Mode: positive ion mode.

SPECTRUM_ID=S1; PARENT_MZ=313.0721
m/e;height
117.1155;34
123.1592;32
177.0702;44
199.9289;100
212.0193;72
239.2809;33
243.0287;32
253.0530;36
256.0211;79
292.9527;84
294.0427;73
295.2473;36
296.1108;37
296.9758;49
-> Tentative composition C17H14ClN2O2+. A better scan would help confirm this. Some main peaks are unassigned, so the spectrum may be mixed. RT = 2.2 min

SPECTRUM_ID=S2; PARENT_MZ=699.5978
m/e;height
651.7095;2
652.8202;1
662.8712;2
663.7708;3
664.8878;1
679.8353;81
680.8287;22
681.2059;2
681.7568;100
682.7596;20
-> Likely inorganic or metal-containing ion. RT = 5.2 min

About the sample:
Source: Fungi
Mass spectrometer: amaZon X
Preparation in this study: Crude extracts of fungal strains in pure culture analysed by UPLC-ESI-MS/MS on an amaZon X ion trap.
Setting: root endosphere isolate
Method: UPLC-ESI-MS/MS, amaZon X
Material: crude extract of pure fungal culture
Title: Metabolomics-based chemotaxonomy of root endophytic fungi - UPLC-ESI-MS/MS dataset
